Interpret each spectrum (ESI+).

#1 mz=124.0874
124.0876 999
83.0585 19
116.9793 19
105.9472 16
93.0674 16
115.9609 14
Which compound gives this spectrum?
Ion formula probably C6H10N3+. This scan alone may not settle the call. Observed at 12.8 min.

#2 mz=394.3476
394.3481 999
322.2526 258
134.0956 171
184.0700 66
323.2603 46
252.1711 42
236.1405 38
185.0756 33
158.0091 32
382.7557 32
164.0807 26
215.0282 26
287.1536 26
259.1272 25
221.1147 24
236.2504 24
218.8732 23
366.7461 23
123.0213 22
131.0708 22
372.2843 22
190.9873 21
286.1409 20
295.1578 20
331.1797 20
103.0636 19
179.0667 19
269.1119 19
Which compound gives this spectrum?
[M+H]+ of C28H43N; a weak lead is DODPA, CC(C)(C)CC(C)(C)c1ccc(Nc2ccc(C(C)(C)CC(C)(C)C)cc2)cc1 or something close to it. Observed at 12.8 min.

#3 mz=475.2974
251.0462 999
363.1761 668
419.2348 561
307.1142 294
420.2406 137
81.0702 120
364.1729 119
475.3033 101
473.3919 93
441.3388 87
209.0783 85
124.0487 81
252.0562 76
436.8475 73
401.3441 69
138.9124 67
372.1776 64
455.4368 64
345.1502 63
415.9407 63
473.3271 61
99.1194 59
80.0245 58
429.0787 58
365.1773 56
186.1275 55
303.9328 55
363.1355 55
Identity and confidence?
Mass differences fit C4H8 to 419.2348. Ion formula probably C28H44O4P+. Observed at 12.8 min.

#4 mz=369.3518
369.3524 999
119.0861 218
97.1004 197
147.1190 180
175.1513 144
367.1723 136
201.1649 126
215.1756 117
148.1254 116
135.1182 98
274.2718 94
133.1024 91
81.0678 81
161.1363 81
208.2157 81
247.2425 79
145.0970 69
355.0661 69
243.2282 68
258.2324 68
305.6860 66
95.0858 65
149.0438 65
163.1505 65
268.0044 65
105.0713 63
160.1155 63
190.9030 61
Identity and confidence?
Composition C27H45+; not identified further. Observed at 12.9 min.

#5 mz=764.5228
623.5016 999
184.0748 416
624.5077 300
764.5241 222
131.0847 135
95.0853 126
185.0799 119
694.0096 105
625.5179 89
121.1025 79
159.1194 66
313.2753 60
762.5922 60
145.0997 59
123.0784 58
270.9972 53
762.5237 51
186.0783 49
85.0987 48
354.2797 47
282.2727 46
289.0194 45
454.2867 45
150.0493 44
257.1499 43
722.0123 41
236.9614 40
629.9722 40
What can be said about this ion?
Composition C43H75NO8P+; not identified further. Observed at 12.9 min.

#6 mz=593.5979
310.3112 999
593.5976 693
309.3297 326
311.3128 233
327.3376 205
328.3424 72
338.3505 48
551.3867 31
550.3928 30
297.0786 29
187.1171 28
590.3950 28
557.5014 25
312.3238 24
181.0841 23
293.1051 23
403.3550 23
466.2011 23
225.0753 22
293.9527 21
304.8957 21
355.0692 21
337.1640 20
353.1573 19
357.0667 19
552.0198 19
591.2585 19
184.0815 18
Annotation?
[M+H]+ of C38H76N2O2; a weak lead is CCCCCCCCCCCCCCCCCC(=O)NCCNC(=O)CCCCCCCCCCCCCCCCC or something close to it. This scan alone may not settle the call. Observed at 12.9 min.
Possible structures for C38H76N2O2 [M+H]+ (probability): CCCCCCCCCCCCCCCCCC(=O)NCCNC(=O)CCCCCCCCCCCCCCCCC: 62%; CC(C)CCCCCCCCCCCCCCC(=O)NCCNC(=O)CCCCCCCCCCCCCCC(C)C: 4%; none of these: 34%

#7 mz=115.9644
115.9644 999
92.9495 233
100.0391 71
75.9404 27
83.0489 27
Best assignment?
Reads as inorganic or metal-containing ion. Observed at 13.1 min.

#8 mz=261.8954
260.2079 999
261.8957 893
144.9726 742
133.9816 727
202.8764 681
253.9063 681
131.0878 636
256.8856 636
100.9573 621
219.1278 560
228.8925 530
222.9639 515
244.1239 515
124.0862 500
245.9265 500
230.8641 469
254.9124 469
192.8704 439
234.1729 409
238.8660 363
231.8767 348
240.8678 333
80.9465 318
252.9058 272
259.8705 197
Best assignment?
Reads as inorganic or metal-containing ion. Observed at 13.1 min.

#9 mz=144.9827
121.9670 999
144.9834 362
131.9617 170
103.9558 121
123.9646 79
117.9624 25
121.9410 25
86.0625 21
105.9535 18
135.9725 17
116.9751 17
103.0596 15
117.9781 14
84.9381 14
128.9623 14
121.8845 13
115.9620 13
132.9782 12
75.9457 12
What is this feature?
Reads as inorganic or metal-containing ion. Observed at 13.2 min.

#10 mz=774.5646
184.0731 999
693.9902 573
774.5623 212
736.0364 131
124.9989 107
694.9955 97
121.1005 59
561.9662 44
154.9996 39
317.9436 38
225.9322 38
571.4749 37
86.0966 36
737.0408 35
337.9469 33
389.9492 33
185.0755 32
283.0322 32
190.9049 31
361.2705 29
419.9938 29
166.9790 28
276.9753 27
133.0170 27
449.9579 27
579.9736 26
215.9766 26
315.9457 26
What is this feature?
Probably PC 34:2;O, C42H80NO9P, as [M+H]+. Observed at 13.2 min.

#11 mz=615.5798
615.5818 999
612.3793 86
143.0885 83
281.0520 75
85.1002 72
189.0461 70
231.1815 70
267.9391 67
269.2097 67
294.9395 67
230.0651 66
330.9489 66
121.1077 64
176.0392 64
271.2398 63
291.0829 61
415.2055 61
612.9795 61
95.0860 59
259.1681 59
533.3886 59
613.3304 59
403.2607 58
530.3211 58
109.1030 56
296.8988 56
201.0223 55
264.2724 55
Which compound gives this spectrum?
Ion formula probably C38H76N2NaO2+. Another ion of the same compound would help confirm this. Observed at 13.2 min.

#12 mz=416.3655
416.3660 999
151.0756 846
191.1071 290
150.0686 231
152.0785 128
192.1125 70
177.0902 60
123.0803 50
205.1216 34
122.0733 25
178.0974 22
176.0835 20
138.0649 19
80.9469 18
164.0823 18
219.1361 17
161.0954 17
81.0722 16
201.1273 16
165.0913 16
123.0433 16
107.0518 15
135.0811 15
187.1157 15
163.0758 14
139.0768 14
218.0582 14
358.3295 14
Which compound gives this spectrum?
Candidate ion formulas, none certain: C24H51NO2P+ 0.14. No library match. Observed at 13.2 min.

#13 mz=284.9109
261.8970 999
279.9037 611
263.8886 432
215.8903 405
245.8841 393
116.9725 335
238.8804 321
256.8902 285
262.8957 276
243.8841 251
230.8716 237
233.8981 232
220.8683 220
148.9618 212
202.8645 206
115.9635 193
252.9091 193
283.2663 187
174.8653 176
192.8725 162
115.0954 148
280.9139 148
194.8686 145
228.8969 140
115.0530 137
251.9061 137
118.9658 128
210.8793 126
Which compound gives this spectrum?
Reads as inorganic or metal-containing ion. Observed at 13.3 min.

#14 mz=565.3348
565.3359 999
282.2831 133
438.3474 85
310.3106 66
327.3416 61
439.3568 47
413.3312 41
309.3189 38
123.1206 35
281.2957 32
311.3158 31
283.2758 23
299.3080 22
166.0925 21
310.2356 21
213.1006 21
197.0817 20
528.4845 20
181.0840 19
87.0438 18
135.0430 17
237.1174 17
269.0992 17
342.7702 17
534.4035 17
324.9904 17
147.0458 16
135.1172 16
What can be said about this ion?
By mass alone: 135.1172 C10H15+, 87.0438 C4H7O2+. No confident formula. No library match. Observed at 13.3 min.

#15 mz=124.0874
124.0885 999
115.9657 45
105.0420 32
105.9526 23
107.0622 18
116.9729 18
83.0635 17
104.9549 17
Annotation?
Mass differences fit NH3 to 107.0622. Composition C6H10N3+; not identified further. This scan alone may not settle the call. Observed at 13.4 min.

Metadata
Source: Homo sapiens
Instrument: maXis 4G
Preparation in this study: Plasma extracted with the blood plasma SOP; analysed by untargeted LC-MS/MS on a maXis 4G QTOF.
Material: blood plasma
Clinical group: healthy
Dataset: Nobel twin study blood plasma
MassIVE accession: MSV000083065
